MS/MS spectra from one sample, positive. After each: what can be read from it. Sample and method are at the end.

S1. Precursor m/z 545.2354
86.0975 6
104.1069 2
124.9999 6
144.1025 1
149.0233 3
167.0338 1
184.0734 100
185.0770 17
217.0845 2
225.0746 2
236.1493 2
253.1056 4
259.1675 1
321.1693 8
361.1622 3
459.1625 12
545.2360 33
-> Not annotated. It comes off at 17.5 min.

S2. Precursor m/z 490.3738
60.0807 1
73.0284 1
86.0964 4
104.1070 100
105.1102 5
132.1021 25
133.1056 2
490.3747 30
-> [M+H]+ of C26H51NO7; probably LDGCC 16:0, CCCCCCCCCCCCCCCC(=O)OCC(O)COC(OCC[N+](C)(C)C)C(=O)[O-] or a near isomer. It comes off at 17.8 min.
Annotated peaks: 104.1070 = C5H14NO+; 132.1021 = C6H14NO2+; 490.3747 = C26H52NO7+ (precursor)
Possible structures for C26H51NO7 [M+H]+ (probability): LDGCC 16:0, CCCCCCCCCCCCCCCC(=O)OCC(O)COC(OCC[N+](C)(C)C)C(=O)[O-], p=0.84; other, p=0.16

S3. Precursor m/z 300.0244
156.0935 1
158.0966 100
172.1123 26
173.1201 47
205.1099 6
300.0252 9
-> Unknown. It comes off at 17.8 min.

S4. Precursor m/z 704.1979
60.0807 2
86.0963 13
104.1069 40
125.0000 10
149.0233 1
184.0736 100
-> Fragments with one fitting formula: 104.1069 C5H14NO+, 86.0963 C5H12N+. It comes off at 17.8 min.

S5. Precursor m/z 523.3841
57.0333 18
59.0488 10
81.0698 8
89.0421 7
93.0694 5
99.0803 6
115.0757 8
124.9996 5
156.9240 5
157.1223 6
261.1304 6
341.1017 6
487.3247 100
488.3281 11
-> Ion C27H55O9+, likely [M+H]+ of C27H54O9; structure open. It comes off at 17.9 min.

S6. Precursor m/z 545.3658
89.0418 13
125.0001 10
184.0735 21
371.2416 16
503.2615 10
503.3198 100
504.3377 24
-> Ion C27H54NaO9+, likely [M+Na]+ of C27H54O9; structure open. Class: Organooxygen compounds. Another ion of the same compound would help confirm this. It comes off at 17.9 min.
Annotated peaks: 184.0735 = C9H12O4+•; 503.3198 = C24H48NaO9+ (loss of C3H6)

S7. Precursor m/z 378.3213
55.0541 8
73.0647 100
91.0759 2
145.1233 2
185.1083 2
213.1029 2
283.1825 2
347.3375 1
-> Ion formula probably C20H44NO5+. It comes off at 18.0 min.
Annotated peaks: 55.0541 = C4H7+; 73.0647 = C4H9O+
Possible structures for C20H40O5 [M+NH4]+ (probability): 1,6,11,16,21-pentaoxacyclopentacosane, C1CCOCCCCOCCCCOCCCCOCCCCOC1, p=0.48; other, p=0.52

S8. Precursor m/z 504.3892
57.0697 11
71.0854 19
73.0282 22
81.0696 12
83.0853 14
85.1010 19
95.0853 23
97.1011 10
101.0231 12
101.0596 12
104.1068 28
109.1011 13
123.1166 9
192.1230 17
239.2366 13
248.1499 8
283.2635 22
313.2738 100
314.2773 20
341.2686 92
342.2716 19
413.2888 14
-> Formula candidates: C27H54NO7+ (86% of fragment height). If C27H54NO7+: assigned ions: 341.2686 C20H37O4+, 313.2738 C19H37O3+, 283.2635 C18H35O2+, 248.1499 C11H22NO5+, 239.2366 C16H31O+, 192.1230 C8H18NO4+, 123.1166 C9H15+, 109.1011 C8H13+, 101.0596 C5H9O2+, 101.0231 C4H5O3+, 97.1011 C7H13+, 95.0853 C7H11+, 85.1010 C6H13+, 83.0853 C6H11+, 81.0696 C6H9+, 73.0282 C3H5O2+, 71.0854 C5H11+, 57.0697 C4H9+. It comes off at 18.0 min.

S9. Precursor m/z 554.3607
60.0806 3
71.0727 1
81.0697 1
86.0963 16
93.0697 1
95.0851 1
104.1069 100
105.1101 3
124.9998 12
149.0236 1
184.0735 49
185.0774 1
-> Ion formula probably C30H53NO6P+. Class: Glycerophospholipids. It comes off at 18.0 min.
Annotated peaks: 86.0963 = C5H12N+; 104.1069 = C5H14NO+; 124.9998 = C2H6O4P+; 184.0735 = C5H15NO4P+

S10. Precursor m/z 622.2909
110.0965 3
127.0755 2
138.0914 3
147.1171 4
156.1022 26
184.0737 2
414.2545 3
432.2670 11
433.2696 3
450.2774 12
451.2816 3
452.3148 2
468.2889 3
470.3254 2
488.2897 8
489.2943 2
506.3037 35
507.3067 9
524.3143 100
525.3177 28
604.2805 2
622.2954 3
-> Neutral losses: H3PO4 to 524.3143. Fragments with one fitting formula: 156.1022 C8H14NO2+. Formula candidates: C33H46NNaO7P+ (98% of fragment height). It comes off at 18.1 min.

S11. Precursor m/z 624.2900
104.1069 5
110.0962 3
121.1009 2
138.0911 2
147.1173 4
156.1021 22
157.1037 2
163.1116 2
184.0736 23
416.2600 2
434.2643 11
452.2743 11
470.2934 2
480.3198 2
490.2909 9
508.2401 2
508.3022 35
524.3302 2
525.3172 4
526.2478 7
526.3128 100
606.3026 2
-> Neutral losses: H3PO4 to 526.3128. Fragments with one fitting formula: 156.1021 C8H14NO2+. It comes off at 18.1 min.

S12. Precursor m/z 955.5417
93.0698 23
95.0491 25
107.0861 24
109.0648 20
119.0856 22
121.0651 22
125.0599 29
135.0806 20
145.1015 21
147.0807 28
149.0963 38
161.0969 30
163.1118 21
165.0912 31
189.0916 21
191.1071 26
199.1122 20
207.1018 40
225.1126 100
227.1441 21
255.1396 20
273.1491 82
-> Fragments with one fitting formula: 165.0912 C10H13O2+, 163.1118 C11H15O+, 149.0963 C10H13O+, 145.1015 C11H13+, 135.0806 C9H11O+, 125.0599 C7H9O2+, 121.0651 C8H9O+, 119.0856 C9H11+, 109.0648 C7H9O+, 95.0491 C6H7O+, 93.0698 C7H9+. It comes off at 18.1 min.

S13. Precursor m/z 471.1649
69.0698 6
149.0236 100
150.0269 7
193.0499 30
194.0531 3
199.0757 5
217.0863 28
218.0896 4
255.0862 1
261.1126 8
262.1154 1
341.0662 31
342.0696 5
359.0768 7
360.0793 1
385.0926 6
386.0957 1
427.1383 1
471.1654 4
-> Ion formula probably C25H27O9+. Possibly formed in the source. It comes off at 18.2 min.
Annotated peaks: 69.0698 = C5H9+; 149.0236 = C8H5O3+; 193.0499 = C10H9O4+; 199.0757 = C13H11O2+; 217.0863 = C13H13O3+; 261.1126 = C15H17O4+; 341.0662 = C18H13O7+; 359.0768 = C18H15O8+; 385.0926 = C20H17O8+ (loss of C5H10O); 471.1654 = C25H27O9+ (precursor)

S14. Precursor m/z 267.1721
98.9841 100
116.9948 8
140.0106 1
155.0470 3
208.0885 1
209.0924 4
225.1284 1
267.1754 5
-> Tentatively Tributyl phosphate, CCCCOP(=O)(OCCCC)OCCCC (C12H27O4P, [M+H]+). Class: Organic phosphoric acids and derivatives. It comes off at 18.2 min.
Annotated peaks: 98.9841 = H4O4P+
Possible structures for C12H27O4P [M+H]+ (probability): Tributyl phosphate, CCCCOP(=O)(OCCCC)OCCCC, p=0.63; Triisobutyl phosphate, CC(C)COP(=O)(OCC(C)C)OCC(C)C, p=0.04; other, p=0.33

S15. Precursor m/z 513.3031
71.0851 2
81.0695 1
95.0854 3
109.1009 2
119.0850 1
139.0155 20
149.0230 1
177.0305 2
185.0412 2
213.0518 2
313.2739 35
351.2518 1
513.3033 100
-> Formula candidates: C25H46NaO9+ (94% of fragment height). If right, neutral C25H46O9, [M+Na]+. If C25H46NaO9+: peaks explained: 313.2739 C19H37O3+, 185.0412 C6H10NaO5+, 109.1009 C8H13+, 95.0854 C7H11+, 71.0851 C5H11+. It comes off at 18.3 min.

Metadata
Source given for the study: environmental samples
Mass spectrometer: Q Exactive
Preparation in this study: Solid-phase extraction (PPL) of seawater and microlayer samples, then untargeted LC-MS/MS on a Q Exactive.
Sample: material: total organic matter; setting: seaspray mesocosm; extract: solid-phase extraction (PPL)
Project: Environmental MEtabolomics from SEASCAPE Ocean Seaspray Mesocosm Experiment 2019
